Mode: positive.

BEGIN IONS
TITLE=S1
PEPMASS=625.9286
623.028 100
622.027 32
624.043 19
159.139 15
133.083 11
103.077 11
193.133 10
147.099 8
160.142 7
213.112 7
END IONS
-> Low-mass fragments fit 159.139 C9H19O2+. No confident formula. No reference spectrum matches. Observed at 6.8 min.

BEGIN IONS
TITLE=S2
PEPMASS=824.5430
146.981 100
756.556 74
697.491 37
697.445 27 C38H66O9P+
688.625 25
573.485 25 C37H65O4+
757.570 24
698.471 20 C38H69NO8P+
551.511 19
184.074 19
END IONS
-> Best ion formula, uncertain: C45H79NO10P+. (p = 0.54). Observed at 12.0 min.

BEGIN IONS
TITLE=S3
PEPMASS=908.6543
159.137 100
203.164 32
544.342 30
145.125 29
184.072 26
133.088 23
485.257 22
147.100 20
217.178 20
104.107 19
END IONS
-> Low-mass fragments fit 104.107 C5H14NO+. Commonly read as 104.107 (choline), though other structures fit. No confident formula. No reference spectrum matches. Observed at 6.0 min.

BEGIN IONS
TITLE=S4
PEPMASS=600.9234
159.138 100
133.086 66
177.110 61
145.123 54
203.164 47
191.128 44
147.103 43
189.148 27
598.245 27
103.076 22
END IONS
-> Low-mass fragments fit 159.138 C9H19O2+, 145.123 C8H17O2+, 103.076 C5H11O2+. No confident formula. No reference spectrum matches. Observed at 6.3 min.

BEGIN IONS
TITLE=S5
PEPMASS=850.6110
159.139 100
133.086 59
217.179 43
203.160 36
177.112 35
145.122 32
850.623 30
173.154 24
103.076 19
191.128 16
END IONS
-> Low-mass fragments fit 159.139 C9H19O2+. No confident formula. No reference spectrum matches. Observed at 5.9 min.

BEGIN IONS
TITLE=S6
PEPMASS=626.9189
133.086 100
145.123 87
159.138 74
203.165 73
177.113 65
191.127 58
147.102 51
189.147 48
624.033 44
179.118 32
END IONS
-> Low-mass fragments fit 159.138 C9H19O2+, 145.123 C8H17O2+. No confident formula. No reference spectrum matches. Observed at 6.1 min.

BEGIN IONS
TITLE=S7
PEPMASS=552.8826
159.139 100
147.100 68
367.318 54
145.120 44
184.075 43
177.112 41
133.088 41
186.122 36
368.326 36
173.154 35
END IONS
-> No confident formula. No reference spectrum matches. Observed at 6.7 min.

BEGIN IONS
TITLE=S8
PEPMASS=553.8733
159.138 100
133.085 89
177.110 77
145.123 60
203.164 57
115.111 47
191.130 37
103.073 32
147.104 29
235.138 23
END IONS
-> Low-mass fragments fit 145.123 C8H17O2+. No confident formula. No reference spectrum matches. Observed at 6.0 min.

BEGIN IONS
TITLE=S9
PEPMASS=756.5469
184.072 100 C5H15NO4P+
146.982 31
756.555 11 precursor
573.477 10
551.499 10 C35H67O4+
697.476 9 C39H70O8P+ (C3H9N lost)
617.573 6
574.493 4
697.425 4
616.565 4
END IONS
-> C42H79NO8P+; most likely C42H78NO8P as [M+H]+. No structure assigned. A better scan would help confirm this. (p = 0.78). Observed at 10.8 min.

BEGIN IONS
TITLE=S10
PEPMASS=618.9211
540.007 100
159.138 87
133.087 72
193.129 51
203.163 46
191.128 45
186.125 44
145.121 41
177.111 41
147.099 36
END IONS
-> No confident formula. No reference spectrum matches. Observed at 6.5 min.

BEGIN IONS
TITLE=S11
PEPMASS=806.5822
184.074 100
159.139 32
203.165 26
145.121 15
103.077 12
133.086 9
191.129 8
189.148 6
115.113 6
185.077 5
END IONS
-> Low-mass fragments fit 159.139 C9H19O2+, 115.113 C7H15O+. No confident formula. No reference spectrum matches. Observed at 5.8 min.

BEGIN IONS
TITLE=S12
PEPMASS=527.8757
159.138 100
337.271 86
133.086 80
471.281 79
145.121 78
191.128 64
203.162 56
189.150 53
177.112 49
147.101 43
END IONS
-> No confident formula. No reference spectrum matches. Observed at 6.2 min.

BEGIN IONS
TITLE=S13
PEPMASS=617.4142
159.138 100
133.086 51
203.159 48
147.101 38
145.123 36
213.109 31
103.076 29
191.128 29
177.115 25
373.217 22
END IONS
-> Low-mass fragments fit 145.123 C8H17O2+, 103.076 C5H11O2+. No confident formula. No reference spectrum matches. Observed at 6.8 min.

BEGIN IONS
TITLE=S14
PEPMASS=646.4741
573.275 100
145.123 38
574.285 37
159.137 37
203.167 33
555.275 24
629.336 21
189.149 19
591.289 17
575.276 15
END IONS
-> Low-mass fragments fit 145.123 C8H17O2+. No confident formula. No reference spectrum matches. Observed at 5.3 min.

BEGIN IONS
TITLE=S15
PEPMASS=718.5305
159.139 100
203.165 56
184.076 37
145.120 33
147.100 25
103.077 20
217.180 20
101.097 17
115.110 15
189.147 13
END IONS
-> Low-mass fragments fit 159.139 C9H19O2+, 101.097 C6H13O+. No confident formula. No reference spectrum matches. Observed at 5.9 min.

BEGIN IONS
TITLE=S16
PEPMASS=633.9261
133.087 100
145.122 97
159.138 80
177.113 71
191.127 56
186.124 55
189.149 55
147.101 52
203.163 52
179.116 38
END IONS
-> No confident formula. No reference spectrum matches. Observed at 6.3 min.

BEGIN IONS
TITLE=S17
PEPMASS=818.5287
184.074 100
818.531 71 precursor
814.519 19
815.023 15
815.277 14
759.491 13 C44H72O8P+ (C2H5NO lost)
814.767 11
177.111 11
815.542 10
133.085 9
END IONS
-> Best ion formula, uncertain: C46H77NO9P+. (p = 0.59). Observed at 8.4 min.

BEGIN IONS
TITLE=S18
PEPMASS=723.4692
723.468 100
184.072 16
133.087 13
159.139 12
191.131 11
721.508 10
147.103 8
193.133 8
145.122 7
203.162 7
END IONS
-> Low-mass fragments fit 159.139 C9H19O2+. No confident formula. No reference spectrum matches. Observed at 6.8 min.

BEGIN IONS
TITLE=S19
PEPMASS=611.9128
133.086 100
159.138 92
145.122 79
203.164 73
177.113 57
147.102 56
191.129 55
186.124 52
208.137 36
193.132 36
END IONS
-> No confident formula. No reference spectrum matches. Observed at 6.3 min.

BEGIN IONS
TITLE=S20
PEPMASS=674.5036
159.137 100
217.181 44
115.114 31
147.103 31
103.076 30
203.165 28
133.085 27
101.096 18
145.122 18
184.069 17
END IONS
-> Low-mass fragments fit 103.076 C5H11O2+. No confident formula. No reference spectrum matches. Observed at 5.9 min.

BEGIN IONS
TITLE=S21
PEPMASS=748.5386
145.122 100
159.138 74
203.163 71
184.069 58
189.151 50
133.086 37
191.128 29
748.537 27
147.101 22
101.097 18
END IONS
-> Low-mass fragments fit 101.097 C6H13O+. No confident formula. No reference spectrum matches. Observed at 5.6 min.

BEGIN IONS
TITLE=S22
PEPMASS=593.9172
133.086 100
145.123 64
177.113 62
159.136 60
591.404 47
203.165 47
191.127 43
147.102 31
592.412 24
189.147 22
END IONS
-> Low-mass fragments fit 145.123 C8H17O2+. No confident formula. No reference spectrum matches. Observed at 6.1 min.

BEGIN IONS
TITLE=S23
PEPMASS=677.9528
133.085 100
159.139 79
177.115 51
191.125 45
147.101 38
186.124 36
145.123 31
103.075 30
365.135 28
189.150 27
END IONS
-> Low-mass fragments fit 159.139 C9H19O2+, 145.123 C8H17O2+. No confident formula. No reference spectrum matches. Observed at 6.3 min.

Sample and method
Source given for the study: animalia
Acquired on: maXis
Preparation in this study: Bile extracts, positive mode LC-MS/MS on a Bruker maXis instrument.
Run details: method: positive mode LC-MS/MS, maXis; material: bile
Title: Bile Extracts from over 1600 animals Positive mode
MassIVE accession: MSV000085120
